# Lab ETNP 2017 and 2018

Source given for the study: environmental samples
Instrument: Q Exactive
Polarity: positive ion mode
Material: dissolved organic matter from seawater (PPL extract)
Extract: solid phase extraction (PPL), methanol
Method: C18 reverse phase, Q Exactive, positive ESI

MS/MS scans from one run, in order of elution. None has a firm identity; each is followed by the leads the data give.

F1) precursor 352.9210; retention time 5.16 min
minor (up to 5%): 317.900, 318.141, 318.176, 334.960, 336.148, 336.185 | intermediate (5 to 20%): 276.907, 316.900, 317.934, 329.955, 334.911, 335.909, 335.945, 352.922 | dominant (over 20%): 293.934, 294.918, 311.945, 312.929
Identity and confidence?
Likely inorganic or metal-containing ion. Confidence 0.80.

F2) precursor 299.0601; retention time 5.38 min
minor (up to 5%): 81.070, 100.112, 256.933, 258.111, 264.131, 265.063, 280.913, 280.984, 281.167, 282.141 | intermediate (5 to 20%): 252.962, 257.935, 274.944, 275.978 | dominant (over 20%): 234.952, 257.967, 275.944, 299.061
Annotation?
Likely inorganic or metal-containing ion. Confidence 0.65.

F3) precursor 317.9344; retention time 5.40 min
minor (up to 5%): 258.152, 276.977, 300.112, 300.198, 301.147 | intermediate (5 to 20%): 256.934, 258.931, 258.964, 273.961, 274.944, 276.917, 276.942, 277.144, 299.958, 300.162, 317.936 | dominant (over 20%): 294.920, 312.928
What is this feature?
Likely inorganic or metal-containing ion. Confidence 0.80.

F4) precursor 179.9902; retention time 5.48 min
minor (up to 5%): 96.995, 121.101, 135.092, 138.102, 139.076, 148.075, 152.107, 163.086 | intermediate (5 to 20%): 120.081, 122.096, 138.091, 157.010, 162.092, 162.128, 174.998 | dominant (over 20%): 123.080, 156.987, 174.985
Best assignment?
Unassigned.

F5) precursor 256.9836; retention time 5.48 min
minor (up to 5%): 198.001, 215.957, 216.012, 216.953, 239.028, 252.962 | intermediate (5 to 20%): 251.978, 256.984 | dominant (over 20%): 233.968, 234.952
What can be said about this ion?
Likely inorganic or metal-containing ion. Confidence 0.80.

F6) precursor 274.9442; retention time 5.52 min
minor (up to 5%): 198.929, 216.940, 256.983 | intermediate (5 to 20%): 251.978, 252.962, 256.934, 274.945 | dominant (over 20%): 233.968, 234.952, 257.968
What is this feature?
Likely inorganic or metal-containing ion. Confidence 0.80.

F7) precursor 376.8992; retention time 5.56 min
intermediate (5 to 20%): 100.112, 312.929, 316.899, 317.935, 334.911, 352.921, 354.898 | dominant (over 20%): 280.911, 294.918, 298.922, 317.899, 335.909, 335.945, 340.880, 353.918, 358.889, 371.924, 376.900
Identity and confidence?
Likely inorganic or metal-containing ion. Confidence 0.80.

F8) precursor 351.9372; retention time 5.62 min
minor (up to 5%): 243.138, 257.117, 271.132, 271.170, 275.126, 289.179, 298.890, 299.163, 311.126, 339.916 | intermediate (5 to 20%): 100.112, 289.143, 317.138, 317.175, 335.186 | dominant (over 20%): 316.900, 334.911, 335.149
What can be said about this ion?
Candidate ion formulas, none certain: C14H8BrClNO3+, score 0.10. Losses from the precursor: NH3 to 334.911, H2O + NH3 to 316.900. Low-mass fragments fit 100.112 C6H14N+.

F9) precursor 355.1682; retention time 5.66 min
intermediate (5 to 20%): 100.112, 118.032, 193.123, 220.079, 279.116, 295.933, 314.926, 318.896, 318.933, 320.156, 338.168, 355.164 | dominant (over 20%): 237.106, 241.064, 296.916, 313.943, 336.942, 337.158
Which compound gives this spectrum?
Ion formula probably C17H27N2O4S+. Confidence 0.65.
Peak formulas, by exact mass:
m/z 100.112 C6H14N+
m/z 118.032 C4H8NOS+
m/z 193.123 C12H17O2+ loss of C5H10N2O2S
m/z 220.079 C12H14NOS+ loss of C5H13NO3
m/z 237.106 C12H17N2OS+ loss of C5H10O3
m/z 241.064 C10H13N2O3S+ loss of C7H14O
m/z 279.116 C14H19N2O2S+ loss of C3H8O2
m/z 337.158 C17H25N2O3S+ loss of H2O

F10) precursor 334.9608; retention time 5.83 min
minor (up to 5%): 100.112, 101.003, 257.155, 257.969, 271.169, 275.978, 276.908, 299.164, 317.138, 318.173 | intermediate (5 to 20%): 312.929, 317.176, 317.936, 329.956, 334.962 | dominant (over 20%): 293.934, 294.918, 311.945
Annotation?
Likely inorganic or metal-containing ion. Confidence 0.80.

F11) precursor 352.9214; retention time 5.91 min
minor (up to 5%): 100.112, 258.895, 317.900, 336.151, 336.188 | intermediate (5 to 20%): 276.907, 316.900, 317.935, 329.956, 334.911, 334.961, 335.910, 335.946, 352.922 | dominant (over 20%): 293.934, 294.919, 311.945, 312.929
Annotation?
Likely inorganic or metal-containing ion. Confidence 0.80.

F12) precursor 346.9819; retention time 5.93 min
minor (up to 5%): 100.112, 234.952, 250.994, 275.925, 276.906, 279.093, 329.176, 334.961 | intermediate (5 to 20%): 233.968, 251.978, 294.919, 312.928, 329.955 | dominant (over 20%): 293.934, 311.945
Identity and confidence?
Likely inorganic or metal-containing ion. Confidence 0.80.

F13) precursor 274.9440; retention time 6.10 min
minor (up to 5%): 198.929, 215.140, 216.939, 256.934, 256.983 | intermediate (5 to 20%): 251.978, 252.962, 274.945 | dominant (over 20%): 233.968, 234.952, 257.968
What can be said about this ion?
Likely inorganic or metal-containing ion. Confidence 0.80.

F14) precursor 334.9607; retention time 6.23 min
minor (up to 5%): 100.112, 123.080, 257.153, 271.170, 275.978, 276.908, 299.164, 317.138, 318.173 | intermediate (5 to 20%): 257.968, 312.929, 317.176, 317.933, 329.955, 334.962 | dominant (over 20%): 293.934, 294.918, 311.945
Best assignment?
Likely inorganic or metal-containing ion. Confidence 0.80.

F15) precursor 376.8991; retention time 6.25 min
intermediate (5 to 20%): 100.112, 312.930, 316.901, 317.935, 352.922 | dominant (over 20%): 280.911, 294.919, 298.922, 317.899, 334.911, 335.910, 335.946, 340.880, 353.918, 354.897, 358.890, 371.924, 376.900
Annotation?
Likely inorganic or metal-containing ion. Confidence 0.80.

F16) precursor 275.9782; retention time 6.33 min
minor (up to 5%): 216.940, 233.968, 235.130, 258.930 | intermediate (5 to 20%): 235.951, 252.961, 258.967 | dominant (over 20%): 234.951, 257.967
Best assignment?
Likely inorganic or metal-containing ion. Confidence 0.80.

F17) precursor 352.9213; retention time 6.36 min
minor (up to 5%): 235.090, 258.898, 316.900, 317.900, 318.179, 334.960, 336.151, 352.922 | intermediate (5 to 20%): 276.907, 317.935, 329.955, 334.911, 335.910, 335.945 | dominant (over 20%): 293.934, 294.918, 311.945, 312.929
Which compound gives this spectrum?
Likely inorganic or metal-containing ion. Confidence 0.80.

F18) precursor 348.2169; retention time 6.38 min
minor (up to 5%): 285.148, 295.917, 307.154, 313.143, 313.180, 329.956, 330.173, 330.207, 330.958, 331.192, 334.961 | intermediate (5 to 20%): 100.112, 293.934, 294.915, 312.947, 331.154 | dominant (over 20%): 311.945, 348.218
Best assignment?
Ion formula C20H30NO4+; adduct and structure open. A better scan would help confirm this.

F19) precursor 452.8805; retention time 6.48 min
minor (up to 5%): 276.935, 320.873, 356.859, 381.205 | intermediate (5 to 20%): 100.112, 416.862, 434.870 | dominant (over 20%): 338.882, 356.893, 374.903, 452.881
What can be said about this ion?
Likely inorganic or metal-containing ion. Confidence 0.80.

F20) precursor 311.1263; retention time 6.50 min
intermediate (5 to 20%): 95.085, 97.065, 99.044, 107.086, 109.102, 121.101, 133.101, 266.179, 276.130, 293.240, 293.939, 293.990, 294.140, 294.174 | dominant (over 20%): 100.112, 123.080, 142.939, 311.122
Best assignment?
Low-mass fragments fit 133.101 C10H13+, 123.080 C8H11O+, 121.101 C9H13+, 109.102 C8H13+, 107.086 C8H11+, 100.112 C6H14N+, 99.044 C5H7O2+, 97.065 C6H9O+, 95.085 C7H11+.

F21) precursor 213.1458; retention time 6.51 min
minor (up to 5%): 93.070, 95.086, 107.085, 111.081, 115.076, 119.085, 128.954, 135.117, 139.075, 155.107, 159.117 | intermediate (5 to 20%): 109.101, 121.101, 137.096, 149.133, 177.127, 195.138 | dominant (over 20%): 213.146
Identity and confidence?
Low-mass fragments fit 155.107 C9H15O2+, 137.096 C9H13O+.

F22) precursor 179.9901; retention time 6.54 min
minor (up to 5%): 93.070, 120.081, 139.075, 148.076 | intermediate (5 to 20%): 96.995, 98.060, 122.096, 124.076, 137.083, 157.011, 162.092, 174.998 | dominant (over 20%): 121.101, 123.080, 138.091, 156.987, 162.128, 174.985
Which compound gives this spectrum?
No annotation.

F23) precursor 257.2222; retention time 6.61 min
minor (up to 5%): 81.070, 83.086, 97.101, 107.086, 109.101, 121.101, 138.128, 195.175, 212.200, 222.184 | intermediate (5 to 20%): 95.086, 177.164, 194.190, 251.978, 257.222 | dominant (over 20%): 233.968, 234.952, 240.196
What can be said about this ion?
Likely formula C14H28N2O2 ([M+H]+, ion C14H29N2O2+). Class: Fatty Acyls. Confidence 0.75.
Candidates, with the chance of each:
tetradecanediamide, NC(=O)CCCCCCCCCCCCC(N)=O as [M+H]+ 0.44
13-cyanotridecanoic acid, N#CCCCCCCCCCCCCC(=O)O as [M+NH4]+ 0.07
not listed 0.49
Peak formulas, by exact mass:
m/z 95.086 C7H11+ loss of C7H18N2O2
m/z 121.101 C9H13+ loss of C5H16N2O2
m/z 177.164 C13H21+ loss of CH8N2O2
m/z 194.190 C13H24N+ loss of CH5NO2
m/z 240.196 C14H26NO2+ loss of NH3
m/z 257.222 precursor

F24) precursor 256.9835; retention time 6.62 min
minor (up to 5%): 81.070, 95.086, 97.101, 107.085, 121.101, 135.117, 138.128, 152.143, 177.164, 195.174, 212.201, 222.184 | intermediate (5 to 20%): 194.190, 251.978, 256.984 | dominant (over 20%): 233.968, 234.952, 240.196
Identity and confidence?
Likely inorganic or metal-containing ion. A better scan would help confirm this. Confidence 0.78.

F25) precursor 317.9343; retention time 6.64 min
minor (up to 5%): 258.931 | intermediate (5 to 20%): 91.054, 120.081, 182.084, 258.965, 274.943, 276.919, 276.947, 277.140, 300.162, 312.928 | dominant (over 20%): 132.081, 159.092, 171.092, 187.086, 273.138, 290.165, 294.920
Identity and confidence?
Likely inorganic or metal-containing ion. A better scan would help confirm this. Confidence 0.78.
